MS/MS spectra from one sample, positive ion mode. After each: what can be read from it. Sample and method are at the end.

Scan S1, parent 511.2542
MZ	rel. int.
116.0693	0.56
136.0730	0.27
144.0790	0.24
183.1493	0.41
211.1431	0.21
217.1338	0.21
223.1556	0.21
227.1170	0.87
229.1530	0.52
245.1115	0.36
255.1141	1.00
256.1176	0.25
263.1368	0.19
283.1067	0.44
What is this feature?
Likely formula C27H34N4O6 ([M+H]+, ion C27H35N4O6+). This scan alone may not settle the call. Confidence 0.84. Retention 391 s.
Peak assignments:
  116.0693: C5H10NO2+
  144.0790: C10H10N+
  183.1493: C10H19N2O+
  211.1431: C11H19N2O2+
  217.1338: C13H17N2O+
  227.1170: C14H15N2O+
  229.1530: C11H21N2O3+
  245.1115: C10H17N2O5+
  255.1141: C20H15+
  263.1368: C14H19N2O3+
  283.1067: C16H15N2O3+

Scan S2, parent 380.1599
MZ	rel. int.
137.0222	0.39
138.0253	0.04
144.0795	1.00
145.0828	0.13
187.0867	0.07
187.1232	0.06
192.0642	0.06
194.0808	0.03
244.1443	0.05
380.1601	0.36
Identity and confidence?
Likely formula C21H21N3O4 ([M+H]+, ion C21H22N3O4+). Confidence 0.86. Retention 466 s.
Peak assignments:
  137.0222: C7H5O3+
  144.0795: C10H10N+
  187.0867: C11H11N2O+
  187.1232: C12H15N2+
  192.0642: C10H10NO3+
  244.1443: C14H18N3O+
  380.1601: precursor
Possible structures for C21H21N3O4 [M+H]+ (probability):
  CC1OC(c2cccc(O)c2O)=NC1C(=O)NCCc1c[nH]c2ccccc12 (in silico): 0.13
  not listed: 0.87

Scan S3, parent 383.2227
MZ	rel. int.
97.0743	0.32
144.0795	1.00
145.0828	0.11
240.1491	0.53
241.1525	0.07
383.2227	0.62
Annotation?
Best ion formula, uncertain: C25H27N4+. Confidence 0.81. Retention 434 s.
Peak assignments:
  97.0743: C5H9N2+
  144.0795: C10H10N+
  240.1491: C15H18N3+
  383.2227: precursor
Possible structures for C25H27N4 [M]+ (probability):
  Cc1c(C)[n+](CCc2c[nH]c3ccccc23)cn1CCc1c[nH]c2ccccc12: 0.30
  not listed: 0.70

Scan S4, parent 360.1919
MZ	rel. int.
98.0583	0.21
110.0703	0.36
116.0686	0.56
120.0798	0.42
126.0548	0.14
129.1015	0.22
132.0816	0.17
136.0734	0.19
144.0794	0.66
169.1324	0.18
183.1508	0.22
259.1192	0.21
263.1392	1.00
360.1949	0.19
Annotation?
Best ion formula, uncertain: C19H26N3O4+. This scan alone may not settle the call. Confidence 0.69. Retention 313 s.
Peak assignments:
  98.0583: C5H8NO+
  110.0703: C5H8N3+
  116.0686: C5H10NO2+
  120.0798: C8H10N+
  126.0548: C6H8NO2+
  129.1015: C6H13N2O+
  136.0734: C8H10NO+
  144.0794: C10H10N+
  169.1324: C9H17N2O+
  259.1192: C18H15N2+
Possible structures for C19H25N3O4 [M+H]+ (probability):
  Pro-Pro-Phe, O=C(O)C(Cc1ccccc1)NC(=O)C1CCCN1C(=O)C1CCCN1: 0.25
  Pro-Phe-Pro, O=C(NC(Cc1ccccc1)C(=O)N1CCCC1C(=O)O)C1CCCN1: 0.06
  Phe-Pro-Pro, NC(Cc1ccccc1)C(=O)N1CCCC1C(=O)N1CCCC1C(=O)O: 0.04
  not listed: 0.65

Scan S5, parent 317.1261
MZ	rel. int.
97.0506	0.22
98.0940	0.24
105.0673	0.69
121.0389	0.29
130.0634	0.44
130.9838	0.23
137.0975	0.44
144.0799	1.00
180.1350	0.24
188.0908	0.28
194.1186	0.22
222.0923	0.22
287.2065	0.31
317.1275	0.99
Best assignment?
Fragments with one fitting formula: 144.0799 C10H10N+, 98.0940 C6H12N+. Retention 423 s.

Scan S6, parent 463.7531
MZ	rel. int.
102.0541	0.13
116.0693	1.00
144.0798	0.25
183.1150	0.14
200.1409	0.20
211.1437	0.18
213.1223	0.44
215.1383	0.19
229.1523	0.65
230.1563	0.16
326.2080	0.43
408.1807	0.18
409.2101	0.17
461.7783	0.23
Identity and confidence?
Fragments with one fitting formula: 144.0798 C10H10N+, 116.0693 C5H10NO2+, 102.0541 C4H8NO2+. Retention 364 s.

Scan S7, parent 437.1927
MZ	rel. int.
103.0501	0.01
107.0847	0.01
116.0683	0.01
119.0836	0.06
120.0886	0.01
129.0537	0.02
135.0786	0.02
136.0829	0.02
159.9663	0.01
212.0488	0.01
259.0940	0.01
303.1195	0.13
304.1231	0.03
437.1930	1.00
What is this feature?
[M+Na]+ of C24H30O6; a weak lead is Dimethyldibenzylidene sorbitol, Cc1ccc(C2OC3COC(c4ccc(C)c(C)c4)OC3C(C(O)CO)O2)cc1C or something close to it. This scan alone may not settle the call. Confidence 0.51. Retention 524 s.
Peak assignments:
  107.0847: C8H11+
  129.0537: C6H9O3+
  437.1930: precursor
Possible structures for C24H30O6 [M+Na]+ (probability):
  Dimethyldibenzylidene sorbitol, Cc1ccc(C2OC3COC(c4ccc(C)c(C)c4)OC3C(C(O)CO)O2)cc1C: 0.16
  CCc1ccc(C2OC3COC(c4ccc(CC)cc4)OC3C(C(O)CO)O2)cc1: 0.15
  Cc1cc(C)cc(C2OC3COC(c4cc(C)cc(C)c4)OC3C(C(O)CO)O2)c1: 0.03
  not listed: 0.66

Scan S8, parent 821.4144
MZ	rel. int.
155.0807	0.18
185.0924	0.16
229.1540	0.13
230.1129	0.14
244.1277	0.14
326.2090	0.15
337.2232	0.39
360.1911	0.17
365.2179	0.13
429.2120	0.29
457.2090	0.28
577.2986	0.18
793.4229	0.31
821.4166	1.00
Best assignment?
Likely formula C41H56N8O10 ([M+H]+, ion C41H57N8O10+). Confidence 0.79. Retention 397 s.
Peak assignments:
  155.0807: C7H11N2O2+
  793.4229: C40H57N8O9+ (loss of CO)
  821.4166: precursor

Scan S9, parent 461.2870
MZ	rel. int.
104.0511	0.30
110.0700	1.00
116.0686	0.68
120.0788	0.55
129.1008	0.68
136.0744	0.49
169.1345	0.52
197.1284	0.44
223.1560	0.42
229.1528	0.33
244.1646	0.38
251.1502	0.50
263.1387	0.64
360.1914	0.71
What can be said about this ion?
Fragments with one fitting formula: 116.0686 C5H10NO2+. Retention 289 s.

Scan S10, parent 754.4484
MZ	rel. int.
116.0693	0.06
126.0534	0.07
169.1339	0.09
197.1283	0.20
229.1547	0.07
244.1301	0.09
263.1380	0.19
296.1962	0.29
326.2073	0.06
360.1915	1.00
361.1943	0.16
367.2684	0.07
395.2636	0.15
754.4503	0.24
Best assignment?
Likely formula C39H59N7O8 ([M+H]+, ion C39H60N7O8+). Confidence 0.86. Retention 353 s.
Peak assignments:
  116.0693: C5H10NO2+
  126.0534: C6H8NO2+
  169.1339: C9H17N2O+
  754.4503: precursor
Possible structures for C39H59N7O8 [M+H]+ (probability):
  CC(C)C(N)C(=O)N1CCCC1C(=O)NC(C(=O)NC(C(=O)N1CCCC1C(=O)N1CCCC1C(=O)NC(Cc1ccccc1)C(=O)O)C(C)C)C(C)C (in silico): 0.12
  not listed: 0.88

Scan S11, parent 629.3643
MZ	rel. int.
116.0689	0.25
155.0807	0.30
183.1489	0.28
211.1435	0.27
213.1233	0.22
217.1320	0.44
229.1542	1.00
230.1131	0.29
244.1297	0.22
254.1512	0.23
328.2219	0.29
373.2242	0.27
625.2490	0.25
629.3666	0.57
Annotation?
Likely formula C32H48N6O7 ([M+H]+, ion C32H49N6O7+). This scan alone may not settle the call. Confidence 0.82. Retention 349 s.
Peak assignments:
  116.0689: C5H10NO2+
  155.0807: C7H11N2O2+
  183.1489: C10H19N2O+
  211.1435: C11H19N2O2+
  217.1320: C13H17N2O+
  244.1297: C15H18NO2+
  254.1512: C17H20NO+
  373.2242: C25H29N2O+
  629.3666: precursor
Possible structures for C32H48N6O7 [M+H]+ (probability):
  CCC(C)C(NC(=O)C1CCCN1C(=O)C(Cc1ccccc1)NC(=O)C1CCCN1C(=O)CN)C(=O)NC(C(=O)O)C(C)C: 0.34
  CC(C)CC(NC(=O)C1CCCN1C(=O)C(Cc1ccccc1)NC(=O)C1CCCN1C(=O)CN)C(=O)NC(C(=O)O)C(C)C (in silico): 0.06
  not listed: 0.60

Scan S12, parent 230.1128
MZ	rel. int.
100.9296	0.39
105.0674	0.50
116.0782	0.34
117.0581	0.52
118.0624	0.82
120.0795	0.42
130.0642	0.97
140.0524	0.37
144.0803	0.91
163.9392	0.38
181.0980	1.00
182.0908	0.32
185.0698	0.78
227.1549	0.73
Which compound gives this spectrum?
No annotation. Retention 316 s.

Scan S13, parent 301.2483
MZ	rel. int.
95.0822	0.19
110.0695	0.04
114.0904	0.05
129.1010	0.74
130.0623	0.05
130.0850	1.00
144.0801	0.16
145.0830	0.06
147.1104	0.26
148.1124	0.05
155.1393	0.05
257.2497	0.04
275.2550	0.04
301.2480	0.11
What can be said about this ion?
Likely Lys-C10:0, CCCCCCCCCC(=O)NC(CCCCN)C(=O)O (C16H32N2O3, [M+H]+). Confidence 0.72. Retention 407 s.
Peak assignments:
  114.0904: C6H12NO+
  129.1010: C6H13N2O+
  130.0623: C9H8N+
  130.0850: C6H12NO2+
  144.0801: C10H10N+
  147.1104: C6H15N2O2+
  301.2480: precursor
Possible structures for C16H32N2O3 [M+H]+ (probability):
  Lys-C10:0, CCCCCCCCCC(=O)NC(CCCCN)C(=O)O: 0.72
  not listed: 0.28

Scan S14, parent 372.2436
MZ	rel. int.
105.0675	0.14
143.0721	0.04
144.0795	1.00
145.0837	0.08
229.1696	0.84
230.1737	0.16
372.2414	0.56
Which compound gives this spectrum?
Best ion formula, uncertain: C25H30N3+. Confidence 0.80. Retention 485 s.
Peak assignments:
  105.0675: C8H9+
  144.0795: C10H10N+
  229.1696: C15H21N2+
  372.2414: precursor

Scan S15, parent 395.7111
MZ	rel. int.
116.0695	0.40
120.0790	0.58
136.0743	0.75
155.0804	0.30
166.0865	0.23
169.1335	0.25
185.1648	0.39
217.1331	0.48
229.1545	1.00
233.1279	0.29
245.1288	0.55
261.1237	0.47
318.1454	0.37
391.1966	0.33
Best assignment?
Fragments with one fitting formula: 116.0695 C5H10NO2+. Retention 346 s.

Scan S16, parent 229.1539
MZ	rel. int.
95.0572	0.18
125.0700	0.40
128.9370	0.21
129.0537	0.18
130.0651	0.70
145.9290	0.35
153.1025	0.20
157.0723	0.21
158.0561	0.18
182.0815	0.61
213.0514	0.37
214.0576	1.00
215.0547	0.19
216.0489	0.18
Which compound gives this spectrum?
Ion formula C11H21N2O3+; adduct and structure open. This scan alone may not settle the call. Much of the strong signal is not assigned to this ion. Retention 336 s.

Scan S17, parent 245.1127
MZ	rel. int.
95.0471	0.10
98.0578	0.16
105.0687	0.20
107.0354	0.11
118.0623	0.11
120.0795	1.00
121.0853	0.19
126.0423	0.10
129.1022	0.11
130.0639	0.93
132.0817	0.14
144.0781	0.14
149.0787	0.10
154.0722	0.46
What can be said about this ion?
Ranked ion formulas (unconfirmed): C10H17N2O5+ 0.41. Retention 341 s.

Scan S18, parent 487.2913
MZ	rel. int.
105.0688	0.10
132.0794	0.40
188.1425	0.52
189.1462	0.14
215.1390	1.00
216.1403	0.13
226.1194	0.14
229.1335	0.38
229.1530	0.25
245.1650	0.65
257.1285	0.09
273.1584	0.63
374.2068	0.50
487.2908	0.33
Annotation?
Likely formula C26H38N4O5 ([M+H]+, ion C26H39N4O5+). Confidence 0.76. Retention 379 s.
Peak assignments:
  105.0688: C8H9+
  132.0794: C9H10N+
  188.1425: C13H18N+
  226.1194: C15H16NO+
  229.1335: C14H17N2O+
  229.1530: C11H21N2O3+
  245.1650: C15H21N2O+
  273.1584: C16H21N2O2+
  487.2908: precursor

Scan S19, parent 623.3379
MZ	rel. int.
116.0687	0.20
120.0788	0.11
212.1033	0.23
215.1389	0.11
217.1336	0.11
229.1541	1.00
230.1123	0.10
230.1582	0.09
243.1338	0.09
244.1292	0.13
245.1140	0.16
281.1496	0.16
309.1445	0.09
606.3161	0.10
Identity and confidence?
Likely formula C29H46N6O9 ([M+H]+, ion C29H47N6O9+). This scan alone may not settle the call. Confidence 0.74. Retention 367 s.
Peak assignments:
  116.0687: C5H10NO2+
  120.0788: C8H10N+
  217.1336: C13H17N2O+
  230.1123: C9H16N3O4+

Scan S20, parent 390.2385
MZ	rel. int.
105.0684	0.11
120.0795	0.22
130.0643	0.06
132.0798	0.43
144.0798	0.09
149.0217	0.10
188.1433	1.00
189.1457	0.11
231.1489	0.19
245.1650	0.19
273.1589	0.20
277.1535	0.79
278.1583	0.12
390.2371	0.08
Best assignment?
Best ion formula, uncertain: C21H32N3O4+. Confidence 0.78. Retention 405 s.
Peak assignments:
  105.0684: C8H9+
  120.0795: C8H10N+
  130.0643: C9H8N+
  132.0798: C9H10N+
  144.0798: C10H10N+
  149.0217: C8H5O3+
  188.1433: C13H18N+
  231.1489: C14H19N2O+
  245.1650: C15H21N2O+
  273.1589: C16H21N2O2+
  390.2371: precursor

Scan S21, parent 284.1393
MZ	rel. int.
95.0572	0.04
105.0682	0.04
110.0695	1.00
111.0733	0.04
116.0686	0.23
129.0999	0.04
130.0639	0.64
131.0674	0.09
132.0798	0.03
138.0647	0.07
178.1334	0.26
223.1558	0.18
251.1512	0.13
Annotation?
[M+H]+ of C16H17N3O2; probably cyclo(L-Trp-L-Pro), O=C1NC(Cc2c[nH]c3ccccc23)C(=O)N2CCCC12 or a near isomer. Confidence 0.79. Retention 290 s.
Peak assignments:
  110.0695: C5H8N3+
  116.0686: C5H10NO2+
  130.0639: C9H8N+
  138.0647: C6H8N3O+
Possible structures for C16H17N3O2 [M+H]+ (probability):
  cyclo(L-Trp-L-Pro), O=C1NC(Cc2c[nH]c3ccccc23)C(=O)N2CCCC12: 0.79
  not listed: 0.21

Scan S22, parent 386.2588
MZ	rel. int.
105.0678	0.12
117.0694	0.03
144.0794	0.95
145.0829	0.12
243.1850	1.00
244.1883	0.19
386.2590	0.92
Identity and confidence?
Likely formula C26H31N3 ([M+H]+, ion C26H32N3+). Confidence 0.71. Retention 510 s.
Peak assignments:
  105.0678: C8H9+
  144.0794: C10H10N+
  243.1850: C16H23N2+
  386.2590: precursor

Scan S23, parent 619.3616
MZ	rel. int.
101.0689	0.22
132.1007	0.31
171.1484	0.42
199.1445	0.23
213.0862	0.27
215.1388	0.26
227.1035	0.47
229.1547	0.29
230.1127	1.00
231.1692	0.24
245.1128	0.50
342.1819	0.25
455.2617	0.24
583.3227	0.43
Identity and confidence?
Fragments with one fitting formula: 101.0689 C4H9N2O+. Retention 388 s.

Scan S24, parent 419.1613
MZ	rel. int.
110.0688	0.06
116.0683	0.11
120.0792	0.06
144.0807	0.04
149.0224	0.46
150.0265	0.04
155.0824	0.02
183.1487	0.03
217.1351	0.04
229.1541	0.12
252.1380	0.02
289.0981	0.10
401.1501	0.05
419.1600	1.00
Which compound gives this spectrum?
Likely formula C19H28N2O5S ([M+Na]+, ion C19H28N2NaO5S+). This ion alone may not settle the call. Confidence 0.89. Retention 370 s.
Peak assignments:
  116.0683: C5H10NO2+
  120.0792: C8H10N+
  144.0807: C10H10N+
  149.0224: C8H5O3+
  183.1487: C10H19N2O+
  217.1351: C10H21N2OS+
  401.1501: C19H26N2NaO4S+ (loss of H2O)
  419.1600: precursor

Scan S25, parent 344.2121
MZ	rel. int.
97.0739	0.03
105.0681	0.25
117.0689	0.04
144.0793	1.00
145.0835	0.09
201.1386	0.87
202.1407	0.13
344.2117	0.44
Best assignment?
[M]+ of C23H26N3; best candidate, uncertain: Cc1c(C)[n+](CCc2c[nH]c3ccccc23)cn1CCc1ccccc1. Confidence 0.56. Retention 429 s.
Peak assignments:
  105.0681: C8H9+
  117.0689: C9H9+
  144.0793: C10H10N+
  201.1386: C13H17N2+
  344.2117: precursor
Possible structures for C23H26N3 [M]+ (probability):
  Cc1c(C)[n+](CCc2c[nH]c3ccccc23)cn1CCc1ccccc1: 0.56
  not listed: 0.44

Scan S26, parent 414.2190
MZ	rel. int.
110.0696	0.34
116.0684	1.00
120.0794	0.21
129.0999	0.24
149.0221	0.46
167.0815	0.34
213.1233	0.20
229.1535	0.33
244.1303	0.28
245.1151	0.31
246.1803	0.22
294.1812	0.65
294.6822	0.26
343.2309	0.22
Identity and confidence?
Fragments with one fitting formula: 116.0684 C5H10NO2+. Ranked ion formulas (unconfirmed): C23H32N3O2S+ 0.20. Retention 340 s.

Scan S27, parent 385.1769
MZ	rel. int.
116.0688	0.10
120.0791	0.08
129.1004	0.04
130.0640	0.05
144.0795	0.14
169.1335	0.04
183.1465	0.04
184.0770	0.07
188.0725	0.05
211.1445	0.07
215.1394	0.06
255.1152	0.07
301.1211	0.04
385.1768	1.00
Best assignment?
Fragments with one fitting formula: 116.0688 C5H10NO2+. Ranked ion formulas (unconfirmed): C18H29N2O5S+ 0.47. Retention 366 s.

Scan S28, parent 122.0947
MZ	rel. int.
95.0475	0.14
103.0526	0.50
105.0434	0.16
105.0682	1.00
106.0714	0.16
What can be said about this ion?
Neutral losses: NH3 to 105.0682. Ranked ion formulas (unconfirmed): C8H12N+ 0.49. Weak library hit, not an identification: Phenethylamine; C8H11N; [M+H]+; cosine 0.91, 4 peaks. Retention 291 s.

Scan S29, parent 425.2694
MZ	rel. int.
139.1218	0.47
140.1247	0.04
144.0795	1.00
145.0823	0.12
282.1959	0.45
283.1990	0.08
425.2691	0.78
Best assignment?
Ion formula C28H33N4+; adduct and structure open. Confidence 0.90. Retention 505 s.
Peak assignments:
  139.1218: C8H15N2+
  144.0795: C10H10N+
  282.1959: C18H24N3+
  425.2691: precursor
Possible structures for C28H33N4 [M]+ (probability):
  CCCc1n(CCc2c[nH]c3ccccc23)c(C)c(C)[n+]1CCc1c[nH]c2ccccc12: 0.20
  not listed: 0.80

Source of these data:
Species: Xenorhabdus
Mass spectrometer: impact
Preparation in this study: Bacterial culture extracts analysed by UPLC-HRMS on a Bruker impact QTOF instrument.
Title: Xenorhabdus Photorhabdus GoetheUni
MassIVE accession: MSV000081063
